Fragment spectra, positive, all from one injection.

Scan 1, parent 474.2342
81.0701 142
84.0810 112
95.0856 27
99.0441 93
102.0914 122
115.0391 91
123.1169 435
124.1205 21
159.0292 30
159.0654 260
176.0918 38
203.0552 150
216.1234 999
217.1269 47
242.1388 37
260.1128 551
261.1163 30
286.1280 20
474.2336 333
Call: Ion formula probably C22H36NO10+. Eluted at 121 s.

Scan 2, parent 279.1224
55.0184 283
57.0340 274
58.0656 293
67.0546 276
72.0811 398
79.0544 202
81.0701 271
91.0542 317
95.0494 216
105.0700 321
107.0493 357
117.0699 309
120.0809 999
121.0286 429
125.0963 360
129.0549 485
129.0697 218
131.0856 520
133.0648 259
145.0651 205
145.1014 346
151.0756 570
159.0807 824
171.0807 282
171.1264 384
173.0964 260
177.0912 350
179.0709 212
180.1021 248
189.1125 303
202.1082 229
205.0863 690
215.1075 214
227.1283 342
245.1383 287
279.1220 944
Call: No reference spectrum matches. Formula: undetermined. Mass differences fit CH2O2 + H2O to 215.1075, C6H10O4 to 133.0648, C6H10O5 to 117.0699. By mass alone: 145.1014 C11H13+, 131.0856 C10H11+, 129.0549 C6H9O3+, 120.0809 C8H10N+, 117.0699 C9H9+, 105.0700 C8H9+, 91.0542 C7H7+, 72.0811 C4H10N+. Eluted at 129 s.

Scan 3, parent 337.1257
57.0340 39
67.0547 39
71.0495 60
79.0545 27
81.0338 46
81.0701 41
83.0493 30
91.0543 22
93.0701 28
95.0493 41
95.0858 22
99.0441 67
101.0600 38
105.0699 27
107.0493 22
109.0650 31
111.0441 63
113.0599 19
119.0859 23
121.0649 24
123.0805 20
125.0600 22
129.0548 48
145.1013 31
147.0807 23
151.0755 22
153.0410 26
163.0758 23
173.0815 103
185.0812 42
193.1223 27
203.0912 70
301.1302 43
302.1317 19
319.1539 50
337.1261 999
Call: Ion formula probably C15H22NaO7+. Eluted at 120 s.

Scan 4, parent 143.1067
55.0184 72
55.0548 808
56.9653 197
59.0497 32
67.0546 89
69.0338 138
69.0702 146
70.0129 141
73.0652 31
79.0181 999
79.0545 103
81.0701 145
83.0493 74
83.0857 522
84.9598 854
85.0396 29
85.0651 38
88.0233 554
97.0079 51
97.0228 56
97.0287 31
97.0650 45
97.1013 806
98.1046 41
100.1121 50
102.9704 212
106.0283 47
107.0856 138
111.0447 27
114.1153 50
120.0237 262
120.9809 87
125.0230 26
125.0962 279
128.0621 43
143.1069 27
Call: Ion C8H15O2+, likely [M+H]+ of C8H14O2; structure open. Some main peaks are unassigned, so the spectrum may be mixed. Eluted at 123 s.

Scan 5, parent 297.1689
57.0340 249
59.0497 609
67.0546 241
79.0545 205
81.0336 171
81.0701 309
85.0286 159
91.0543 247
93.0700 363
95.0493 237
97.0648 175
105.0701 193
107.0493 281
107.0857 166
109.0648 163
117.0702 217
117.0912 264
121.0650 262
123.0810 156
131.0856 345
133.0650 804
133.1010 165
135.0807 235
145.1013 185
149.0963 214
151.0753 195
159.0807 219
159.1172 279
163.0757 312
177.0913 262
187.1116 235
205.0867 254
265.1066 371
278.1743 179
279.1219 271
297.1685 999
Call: Ion C16H25O5+, likely [M+H]+ of C16H24O5; structure open. Eluted at 130 s.

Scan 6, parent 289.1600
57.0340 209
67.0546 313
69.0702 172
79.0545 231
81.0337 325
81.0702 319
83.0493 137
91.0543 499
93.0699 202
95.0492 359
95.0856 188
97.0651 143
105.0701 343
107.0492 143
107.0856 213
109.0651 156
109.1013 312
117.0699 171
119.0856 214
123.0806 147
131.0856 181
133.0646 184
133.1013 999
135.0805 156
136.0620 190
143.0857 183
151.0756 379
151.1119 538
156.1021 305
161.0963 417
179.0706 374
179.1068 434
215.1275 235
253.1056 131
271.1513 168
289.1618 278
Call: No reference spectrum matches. Formula: undetermined. By mass alone: 119.0856 C9H11+, 109.1013 C8H13+, 107.0856 C8H11+, 105.0701 C8H9+, 91.0543 C7H7+, 81.0702 C6H9+, 79.0545 C6H7+, 67.0546 C5H7+. Eluted at 129 s.

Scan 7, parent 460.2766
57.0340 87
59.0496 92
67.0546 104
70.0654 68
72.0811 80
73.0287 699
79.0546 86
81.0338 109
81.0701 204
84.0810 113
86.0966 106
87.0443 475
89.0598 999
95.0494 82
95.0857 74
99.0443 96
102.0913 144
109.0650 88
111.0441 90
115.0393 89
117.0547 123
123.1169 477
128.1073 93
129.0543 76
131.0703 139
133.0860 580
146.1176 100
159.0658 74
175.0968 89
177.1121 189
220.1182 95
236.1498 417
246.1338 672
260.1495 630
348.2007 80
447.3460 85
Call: The ion is C19H42NO11+. A better scan would help confirm this. Eluted at 128 s.

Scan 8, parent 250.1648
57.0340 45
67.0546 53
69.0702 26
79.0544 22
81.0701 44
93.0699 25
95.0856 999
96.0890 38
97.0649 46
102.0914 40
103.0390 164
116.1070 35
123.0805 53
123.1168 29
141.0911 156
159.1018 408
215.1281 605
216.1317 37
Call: A weak lead: MG 8:1;O, C11H20O5, [M+NH4]+. Eluted at 122 s.

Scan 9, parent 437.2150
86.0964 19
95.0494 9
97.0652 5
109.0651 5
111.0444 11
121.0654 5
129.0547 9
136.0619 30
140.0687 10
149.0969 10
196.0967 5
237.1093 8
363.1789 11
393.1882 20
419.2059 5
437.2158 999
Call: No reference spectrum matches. Formula: undetermined. Mass differences fit H2O to 419.2059. By mass alone: 149.0969 C10H13O+, 121.0654 C8H9O+, 111.0444 C6H7O2+, 109.0651 C7H9O+, 97.0652 C6H9O+, 95.0494 C6H7O+, 86.0964 C5H12N+. Eluted at 128 s.

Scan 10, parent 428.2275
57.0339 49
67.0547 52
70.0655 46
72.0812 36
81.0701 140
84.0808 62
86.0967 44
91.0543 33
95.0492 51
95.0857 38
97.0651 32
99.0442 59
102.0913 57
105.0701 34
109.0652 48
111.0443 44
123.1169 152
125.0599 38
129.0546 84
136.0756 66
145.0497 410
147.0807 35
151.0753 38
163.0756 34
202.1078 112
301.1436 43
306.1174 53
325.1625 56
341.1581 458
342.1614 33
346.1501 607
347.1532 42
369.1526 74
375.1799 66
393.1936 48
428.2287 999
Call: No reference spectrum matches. Candidate ion formulas, none certain: C21H34NO8+ (93% of fragment height). By mass alone: 123.1169 C9H15+, 109.0652 C7H9O+, 86.0967 C5H12N+, 84.0808 C5H10N+, 81.0701 C6H9+, 70.0655 C4H8N+, 67.0547 C5H7+, 57.0339 C3H5O+. Eluted at 127 s.

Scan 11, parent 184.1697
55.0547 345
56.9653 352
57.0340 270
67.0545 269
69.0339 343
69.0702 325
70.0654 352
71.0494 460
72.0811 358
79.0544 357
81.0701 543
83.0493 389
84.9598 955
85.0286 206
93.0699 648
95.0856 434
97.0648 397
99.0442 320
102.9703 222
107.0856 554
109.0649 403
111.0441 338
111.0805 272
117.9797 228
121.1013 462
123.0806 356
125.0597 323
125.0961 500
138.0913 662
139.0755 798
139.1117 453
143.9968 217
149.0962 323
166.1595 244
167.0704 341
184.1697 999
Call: Ion C11H22NO+, likely [M+H]+ of C11H21NO; structure open. Eluted at 123 s.

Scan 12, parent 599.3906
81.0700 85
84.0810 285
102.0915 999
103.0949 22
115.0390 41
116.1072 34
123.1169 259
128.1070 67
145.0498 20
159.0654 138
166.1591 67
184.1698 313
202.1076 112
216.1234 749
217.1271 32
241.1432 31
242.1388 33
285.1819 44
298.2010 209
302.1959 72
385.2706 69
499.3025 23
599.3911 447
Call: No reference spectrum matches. Candidate ion formulas, none certain: C31H55N2O9+ (98% of fragment height). By mass alone: 166.1591 C11H20N+, 123.1169 C9H15+, 84.0810 C5H10N+, 81.0700 C6H9+. Eluted at 127 s.

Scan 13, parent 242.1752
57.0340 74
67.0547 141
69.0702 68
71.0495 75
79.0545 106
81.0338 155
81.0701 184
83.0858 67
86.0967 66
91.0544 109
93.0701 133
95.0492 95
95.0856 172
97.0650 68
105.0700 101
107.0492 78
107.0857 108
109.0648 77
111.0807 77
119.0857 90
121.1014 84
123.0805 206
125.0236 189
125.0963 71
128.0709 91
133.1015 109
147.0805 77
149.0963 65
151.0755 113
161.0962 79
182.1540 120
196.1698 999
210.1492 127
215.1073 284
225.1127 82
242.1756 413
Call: Ion C13H24NO3+, likely [M+H]+ of C13H23NO3; structure open. Eluted at 129 s.

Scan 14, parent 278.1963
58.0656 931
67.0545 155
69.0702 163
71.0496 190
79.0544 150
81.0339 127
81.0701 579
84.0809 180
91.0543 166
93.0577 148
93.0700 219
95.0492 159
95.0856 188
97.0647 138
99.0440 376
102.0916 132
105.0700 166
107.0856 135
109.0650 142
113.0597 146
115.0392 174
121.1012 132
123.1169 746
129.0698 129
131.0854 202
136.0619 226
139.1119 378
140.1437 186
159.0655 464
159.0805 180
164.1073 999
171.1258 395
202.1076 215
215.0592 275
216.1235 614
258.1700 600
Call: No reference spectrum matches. Candidate ion formulas, none certain: C13H28NO5+ (79% of fragment height). By mass alone: 140.1437 C9H18N+, 84.0809 C5H10N+, 71.0496 C4H7O+, 69.0702 C5H9+, 67.0545 C5H7+, 58.0656 C3H8N+. Eluted at 124 s.

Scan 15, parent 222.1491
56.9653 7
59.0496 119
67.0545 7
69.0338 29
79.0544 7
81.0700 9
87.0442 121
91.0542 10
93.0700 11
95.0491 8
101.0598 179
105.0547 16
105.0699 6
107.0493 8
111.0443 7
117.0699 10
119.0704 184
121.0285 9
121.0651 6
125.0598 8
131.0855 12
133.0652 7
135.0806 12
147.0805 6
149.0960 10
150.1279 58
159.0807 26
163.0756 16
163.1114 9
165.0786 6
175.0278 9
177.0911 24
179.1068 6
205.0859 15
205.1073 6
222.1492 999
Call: The ion is C13H20NO2+. A better scan would help confirm this. Eluted at 123 s.

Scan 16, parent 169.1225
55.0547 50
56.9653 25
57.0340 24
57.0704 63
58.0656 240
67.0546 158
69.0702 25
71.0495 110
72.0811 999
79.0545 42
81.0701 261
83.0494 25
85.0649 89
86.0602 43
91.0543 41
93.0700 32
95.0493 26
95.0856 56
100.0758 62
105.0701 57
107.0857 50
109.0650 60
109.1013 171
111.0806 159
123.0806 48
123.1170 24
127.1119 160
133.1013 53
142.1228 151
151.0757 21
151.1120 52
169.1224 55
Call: Ion C10H17O2+, likely [M+H]+ of C10H16O2; structure open. Some main peaks are unassigned, so the spectrum may be mixed. Eluted at 126 s.

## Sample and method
Source given for the study: environmental samples
MS platform: Q Exactive
Preparation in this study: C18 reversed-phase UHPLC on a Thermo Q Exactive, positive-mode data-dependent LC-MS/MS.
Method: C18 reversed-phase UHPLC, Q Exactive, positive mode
Dataset: EMP 500 Metabolomics
